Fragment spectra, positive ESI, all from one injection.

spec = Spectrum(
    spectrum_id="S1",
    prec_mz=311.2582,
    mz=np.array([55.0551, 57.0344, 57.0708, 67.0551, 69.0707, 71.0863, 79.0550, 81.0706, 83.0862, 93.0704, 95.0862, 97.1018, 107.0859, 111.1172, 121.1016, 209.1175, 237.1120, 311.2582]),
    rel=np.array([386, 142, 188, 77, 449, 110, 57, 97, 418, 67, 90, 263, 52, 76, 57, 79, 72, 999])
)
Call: A weak lead: MG 16:1, C19H36O4, [M+H-H2O]+. Estimated probability 0.52. CE 27.5.
Peak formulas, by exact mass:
55.0551: C4H7+
57.0344: C3H5O+
57.0708: C4H9+
67.0551: C5H7+
69.0707: C5H9+
71.0863: C5H11+
79.0550: C6H7+
81.0706: C6H9+
83.0862: C6H11+
93.0704: C7H9+
95.0862: C7H11+
97.1018: C7H13+
107.0859: C8H11+
111.1172: C8H15+
121.1016: C9H13+
311.2582: C19H35O3+ (precursor)

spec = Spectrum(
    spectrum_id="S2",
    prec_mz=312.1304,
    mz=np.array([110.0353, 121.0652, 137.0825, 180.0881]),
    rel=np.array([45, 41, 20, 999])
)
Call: [M+H]+ of C12H17N5O5, probably N2,N2-Dimethylguanosine, CN(C)c1nc2c(ncn2C2OC(CO)C(O)C2O)c(=O)[nH]1. Likely class: Purine nucleosides. Estimated probability 0.87. CE 27.5.
Peak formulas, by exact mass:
110.0353: C4H4N3O+
121.0652: C8H9O+
180.0881: C7H10N5O+ (*n1cnc2c(=O)[nH]c(N(C)C)nc21)
Ranked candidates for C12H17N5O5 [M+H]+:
87% N2,N2-Dimethylguanosine, CN(C)c1nc2c(ncn2C2OC(CO)C(O)C2O)c(=O)[nH]1
13% none of these

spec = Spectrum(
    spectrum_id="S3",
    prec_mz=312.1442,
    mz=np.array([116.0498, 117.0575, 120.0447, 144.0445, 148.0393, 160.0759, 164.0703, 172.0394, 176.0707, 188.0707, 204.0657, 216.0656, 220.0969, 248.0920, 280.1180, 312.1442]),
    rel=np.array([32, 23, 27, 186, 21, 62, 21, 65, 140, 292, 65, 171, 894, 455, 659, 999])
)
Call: Ion C15H22NO6+, likely [M+H]+ of C15H21NO6; structure open. Estimated probability 0.74. CE 27.5.
Peak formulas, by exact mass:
144.0445: C9H6NO+
160.0759: C10H10NO+
176.0707: C10H10NO2+
216.0656: C12H10NO3+ loss of C3H12O3
220.0969: C12H14NO3+ loss of C3H8O3
248.0920: C13H14NO4+ loss of C2H8O2
280.1180: C14H18NO5+ loss of CH4O
312.1442: C15H22NO6+ (precursor)

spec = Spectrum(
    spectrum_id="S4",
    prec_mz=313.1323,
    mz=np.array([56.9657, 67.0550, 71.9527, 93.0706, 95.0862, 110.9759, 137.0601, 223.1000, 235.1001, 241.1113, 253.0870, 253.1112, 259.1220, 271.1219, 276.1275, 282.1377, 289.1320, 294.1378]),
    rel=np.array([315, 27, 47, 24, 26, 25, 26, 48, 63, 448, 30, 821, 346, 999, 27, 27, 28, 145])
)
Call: Precursor loses C2H2O to 271.1219, C2H4O2 to 253.1112. No confident formula. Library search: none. CE 27.5.

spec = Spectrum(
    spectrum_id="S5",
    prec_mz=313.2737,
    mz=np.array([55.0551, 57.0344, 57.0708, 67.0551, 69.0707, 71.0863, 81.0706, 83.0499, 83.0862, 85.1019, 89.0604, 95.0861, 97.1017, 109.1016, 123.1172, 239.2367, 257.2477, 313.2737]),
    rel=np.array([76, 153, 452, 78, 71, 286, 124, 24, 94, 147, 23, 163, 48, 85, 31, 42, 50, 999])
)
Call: Likely the lipid MG 16:0 (C19H38O4, [M+H-H2O]+). Estimated probability 0.84. CE 27.5.
Peak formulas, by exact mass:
55.0551: C4H7+
57.0344: C3H5O+
57.0708: C4H9+
67.0551: C5H7+
69.0707: C5H9+
71.0863: C5H11+
81.0706: C6H9+
83.0499: C5H7O+
83.0862: C6H11+
85.1019: C6H13+
95.0861: C7H11+
97.1017: C7H13+
109.1016: C8H13+
123.1172: C9H15+
239.2367: C16H31O+ loss of C3H6O2
257.2477: C16H33O2+ loss of C3H4O
313.2737: C19H37O3+ (precursor)

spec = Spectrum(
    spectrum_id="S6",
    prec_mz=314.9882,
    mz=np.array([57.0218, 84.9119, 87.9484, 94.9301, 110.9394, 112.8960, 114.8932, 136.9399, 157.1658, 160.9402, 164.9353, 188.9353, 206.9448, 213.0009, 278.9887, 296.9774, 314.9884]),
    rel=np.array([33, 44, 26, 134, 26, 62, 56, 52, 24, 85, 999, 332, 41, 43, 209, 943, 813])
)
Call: Precursor loses H2O to 296.9774. Candidate ion formulas, none certain: C6H13KO10P+ (53% of fragment height). The first would be C6H13O10P as [M+K]+. Assuming C6H13KO10P+: fragment formulas: 296.9774 C6H11KO9P+, 188.9353 C3H3KO5P+, 164.9353 CH3KO5P+, 160.9402 C2H3KO4P+. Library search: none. CE 27.5.

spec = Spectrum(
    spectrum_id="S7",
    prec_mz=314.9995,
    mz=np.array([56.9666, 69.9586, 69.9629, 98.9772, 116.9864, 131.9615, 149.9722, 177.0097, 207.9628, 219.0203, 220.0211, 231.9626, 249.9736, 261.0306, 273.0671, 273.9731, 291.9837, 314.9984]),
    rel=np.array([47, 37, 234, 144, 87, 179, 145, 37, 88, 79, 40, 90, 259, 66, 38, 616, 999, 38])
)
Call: Likely inorganic or metal-containing ion. Estimated probability 0.80. CE 27.5.

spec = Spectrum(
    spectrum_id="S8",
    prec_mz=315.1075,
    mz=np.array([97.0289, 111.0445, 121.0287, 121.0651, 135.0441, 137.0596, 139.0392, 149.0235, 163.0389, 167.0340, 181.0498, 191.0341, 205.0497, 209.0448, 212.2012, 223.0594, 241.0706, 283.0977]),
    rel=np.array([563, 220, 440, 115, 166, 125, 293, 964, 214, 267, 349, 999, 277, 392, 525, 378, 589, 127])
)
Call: Ion C14H19O8+, likely [M+H]+ of C14H18O8; structure open. Estimated probability 0.82. CE 27.5.
Peak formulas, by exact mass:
97.0289: C5H5O2+
111.0445: C6H7O2+
121.0287: C7H5O2+
121.0651: C8H9O+
135.0441: C8H7O2+
137.0596: C8H9O2+
139.0392: C7H7O3+
149.0235: C8H5O3+
163.0389: C9H7O3+
167.0340: C8H7O4+
181.0498: C9H9O4+
205.0497: C11H9O4+
209.0448: C10H9O5+
241.0706: C11H13O6+ loss of C3H6O2

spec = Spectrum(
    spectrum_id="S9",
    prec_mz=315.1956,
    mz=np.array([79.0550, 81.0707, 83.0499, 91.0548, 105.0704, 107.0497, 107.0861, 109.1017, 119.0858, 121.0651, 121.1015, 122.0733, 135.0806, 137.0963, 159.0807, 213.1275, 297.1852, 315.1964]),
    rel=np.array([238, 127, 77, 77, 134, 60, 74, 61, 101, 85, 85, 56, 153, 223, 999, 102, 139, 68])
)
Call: Tentatively 4-Oxoretinoic acid, CC(C=CC1=C(C)C(=O)CCC1(C)C)=CC=CC(C)=CC(=O)O or a related isomer (C20H26O3, [M+H]+). Estimated probability 0.53. CE 27.5.
Peak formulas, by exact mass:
79.0550: C6H7+
81.0707: C6H9+
83.0499: C5H7O+
91.0548: C7H7+
105.0704: C8H9+
107.0497: C7H7O+
107.0861: C8H11+
109.1017: C8H13+
119.0858: C9H11+
121.0651: C8H9O+
121.1015: C9H13+
135.0806: C9H11O+
137.0963: C9H13O+
159.0807: C11H11O+
213.1275: C15H17O+
297.1852: C20H25O2+ loss of H2O
315.1964: C20H27O3+ (precursor)
Ranked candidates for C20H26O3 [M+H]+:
14% 4-Oxoretinoic acid, CC(C=CC1=C(C)C(=O)CCC1(C)C)=CC=CC(C)=CC(=O)O
86% none of these

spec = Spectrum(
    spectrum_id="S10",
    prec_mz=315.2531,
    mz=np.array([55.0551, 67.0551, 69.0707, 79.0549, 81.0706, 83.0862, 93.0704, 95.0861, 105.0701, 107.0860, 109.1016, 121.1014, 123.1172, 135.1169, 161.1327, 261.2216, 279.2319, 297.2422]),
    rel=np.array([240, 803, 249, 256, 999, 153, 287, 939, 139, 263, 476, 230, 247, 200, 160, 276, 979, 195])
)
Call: A weak lead: FA 18:1;O2, C18H34O4, [M+H]+. Estimated probability 0.54. CE 27.5.
Peak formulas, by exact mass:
55.0551: C4H7+
67.0551: C5H7+
69.0707: C5H9+
79.0549: C6H7+
81.0706: C6H9+
83.0862: C6H11+
93.0704: C7H9+
95.0861: C7H11+
105.0701: C8H9+
107.0860: C8H11+
109.1016: C8H13+
121.1014: C9H13+
123.1172: C9H15+
135.1169: C10H15+
161.1327: C12H17+
261.2216: C18H29O+ loss of 3 H2O
279.2319: C18H31O2+ loss of 2 H2O
297.2422: C18H33O3+ loss of H2O

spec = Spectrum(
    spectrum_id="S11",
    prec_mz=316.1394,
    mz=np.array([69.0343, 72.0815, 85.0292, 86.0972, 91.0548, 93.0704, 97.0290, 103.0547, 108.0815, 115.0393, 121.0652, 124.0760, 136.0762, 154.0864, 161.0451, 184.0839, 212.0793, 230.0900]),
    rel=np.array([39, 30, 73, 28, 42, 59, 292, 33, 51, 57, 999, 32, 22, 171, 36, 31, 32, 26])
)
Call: Ion C14H22NO7+, likely [M+NH4]+ of C14H18O7; structure open. Estimated probability 0.88. CE 27.5.
Peak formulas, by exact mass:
85.0292: C4H5O2+
91.0548: C7H7+
93.0704: C7H9+
97.0290: C5H5O2+
115.0393: C5H7O3+
121.0652: C8H9O+
154.0864: C8H12NO2+

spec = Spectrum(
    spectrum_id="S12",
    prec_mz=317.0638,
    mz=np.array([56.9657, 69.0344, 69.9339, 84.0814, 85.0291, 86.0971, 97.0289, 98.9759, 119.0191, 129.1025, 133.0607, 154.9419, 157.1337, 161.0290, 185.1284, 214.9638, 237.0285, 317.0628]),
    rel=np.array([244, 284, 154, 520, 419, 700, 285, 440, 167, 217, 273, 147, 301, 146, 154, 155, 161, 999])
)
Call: Low-mass fragments fit 129.1025 C6H13N2O+, 97.0289 C5H5O2+, 86.0971 C5H12N+, 85.0291 C4H5O2+, 84.0814 C5H10N+. Possible markers: 86.0971 (leucine or isoleucine immonium), 84.0814 (lysine or pipecolate immonium). No confident formula. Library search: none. CE 27.5.

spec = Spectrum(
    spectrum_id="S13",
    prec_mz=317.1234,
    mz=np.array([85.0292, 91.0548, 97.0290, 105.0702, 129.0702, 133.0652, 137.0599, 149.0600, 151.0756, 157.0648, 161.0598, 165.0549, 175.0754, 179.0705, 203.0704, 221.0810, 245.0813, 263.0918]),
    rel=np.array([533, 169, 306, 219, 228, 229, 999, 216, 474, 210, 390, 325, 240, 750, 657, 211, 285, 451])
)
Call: Tentatively Hydroxytyrosol 1-O-glucoside, OCC1OC(OCCc2ccc(O)c(O)c2)C(O)C(O)C1O or a related isomer (C14H20O8, [M+H]+). Estimated probability 0.56. CE 27.5.
Peak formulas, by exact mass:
85.0292: C4H5O2+
91.0548: C7H7+
97.0290: C5H5O2+
105.0702: C8H9+
129.0702: C10H9+
133.0652: C9H9O+
137.0599: C8H9O2+
149.0600: C9H9O2+
151.0756: C9H11O2+
157.0648: C11H9O+
161.0598: C10H9O2+
165.0549: C9H9O3+
175.0754: C11H11O2+
179.0705: C10H11O3+
203.0704: C12H11O3+
221.0810: C12H13O4+ loss of C2H8O4
245.0813: C14H13O4+ loss of H8O4
263.0918: C14H15O5+ loss of 3 H2O
Ranked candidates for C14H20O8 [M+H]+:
11% Hydroxytyrosol 1-O-glucoside, OCC1OC(OCCc2ccc(O)c(O)c2)C(O)C(O)C1O
89% none of these

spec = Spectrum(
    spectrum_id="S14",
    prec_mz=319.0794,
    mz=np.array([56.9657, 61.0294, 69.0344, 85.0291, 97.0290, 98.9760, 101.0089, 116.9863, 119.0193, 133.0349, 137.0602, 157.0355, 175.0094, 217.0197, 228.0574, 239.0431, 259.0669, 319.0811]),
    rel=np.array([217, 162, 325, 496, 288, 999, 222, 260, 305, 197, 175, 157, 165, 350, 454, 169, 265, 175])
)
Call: Low-mass fragments fit 137.0602 C8H9O2+, 97.0290 C5H5O2+, 85.0291 C4H5O2+. No confident formula. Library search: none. CE 27.5.

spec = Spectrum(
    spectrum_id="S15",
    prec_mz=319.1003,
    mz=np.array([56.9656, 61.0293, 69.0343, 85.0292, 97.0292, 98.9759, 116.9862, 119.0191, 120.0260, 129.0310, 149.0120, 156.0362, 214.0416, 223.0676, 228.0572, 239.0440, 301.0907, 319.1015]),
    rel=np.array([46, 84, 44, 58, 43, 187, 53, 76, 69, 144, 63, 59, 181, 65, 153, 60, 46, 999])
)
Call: Precursor loses H2O to 301.0907. Low-mass fragments fit 97.0292 C5H5O2+. No confident formula. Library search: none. CE 27.5.

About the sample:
Organism listed for the study: Osmanthus fragrans
Acquired on: Q Exactive
Study: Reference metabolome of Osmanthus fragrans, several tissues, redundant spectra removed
